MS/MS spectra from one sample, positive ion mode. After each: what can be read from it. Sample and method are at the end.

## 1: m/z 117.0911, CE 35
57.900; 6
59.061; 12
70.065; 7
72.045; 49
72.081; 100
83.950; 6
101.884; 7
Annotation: Best ion formula, uncertain: C6H13O2+. Possibly formed in the source. Much of the strong signal is not assigned to this ion. The spectrum may be mixed. Observed at 4.2 min.

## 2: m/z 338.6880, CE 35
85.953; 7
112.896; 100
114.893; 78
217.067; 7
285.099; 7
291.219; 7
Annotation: Reads as inorganic or metal-containing ion. Observed at 4.2 min.

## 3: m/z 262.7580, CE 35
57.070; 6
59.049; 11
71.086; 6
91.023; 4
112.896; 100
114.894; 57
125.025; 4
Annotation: Small ions: 59.049 C3H7O+, 57.070 C4H9+. No confident formula. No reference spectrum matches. Observed at 4.2 min.

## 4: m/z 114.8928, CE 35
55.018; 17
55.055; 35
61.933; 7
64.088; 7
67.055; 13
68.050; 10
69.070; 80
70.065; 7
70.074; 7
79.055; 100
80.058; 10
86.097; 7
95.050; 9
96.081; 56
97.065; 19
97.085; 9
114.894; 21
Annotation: No confident formula. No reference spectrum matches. Observed at 4.2 min.

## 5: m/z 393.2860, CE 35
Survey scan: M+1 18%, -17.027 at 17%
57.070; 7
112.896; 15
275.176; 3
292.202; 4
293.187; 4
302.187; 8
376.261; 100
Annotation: [M+NH4]+ of C21H33N3O3; a weak lead is CC(C)(C)C(=O)Nc1cc(NC(=O)C(C)(C)C)cc(NC(=O)C(C)(C)C)c1 or something close to it. Observed at 4.2 min.
Possible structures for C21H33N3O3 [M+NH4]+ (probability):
36% CC(C)(C)C(=O)Nc1cc(NC(=O)C(C)(C)C)cc(NC(=O)C(C)(C)C)c1
64% other
Peak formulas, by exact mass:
376.261: C21H34N3O3+ (NH3 lost)
293.187: C16H25N2O3+
57.070: C4H9+

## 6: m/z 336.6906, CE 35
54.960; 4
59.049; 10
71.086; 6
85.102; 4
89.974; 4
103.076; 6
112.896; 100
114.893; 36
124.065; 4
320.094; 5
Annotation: Reads as inorganic or metal-containing ion. Observed at 4.2 min.

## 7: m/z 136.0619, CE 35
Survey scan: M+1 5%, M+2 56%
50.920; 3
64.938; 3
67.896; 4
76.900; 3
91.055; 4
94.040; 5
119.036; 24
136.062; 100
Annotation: Composition C5H6N5+; not identified further. Class: Imidazopyrimidines. This scan alone may not settle the call. Observed at 4.2 min.
Peak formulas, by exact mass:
136.062: precursor
119.036: C5H3N4+ (NH3 lost)
94.040: C4H4N3+ (CH2N2 lost)

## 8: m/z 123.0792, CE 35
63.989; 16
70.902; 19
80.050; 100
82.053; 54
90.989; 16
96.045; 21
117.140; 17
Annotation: Small ions: 80.050 C5H6N+. No confident formula. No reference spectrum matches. The spectrum may be mixed. Observed at 4.2 min.

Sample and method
Organism: Vibrio cholerae
MS platform: Thermo Fusion Orbitrap
This injection: method: hilic pos; strain: N16961 background; material: bacterial cells; genotype: wild type; sample source: Bacterial origin
Study: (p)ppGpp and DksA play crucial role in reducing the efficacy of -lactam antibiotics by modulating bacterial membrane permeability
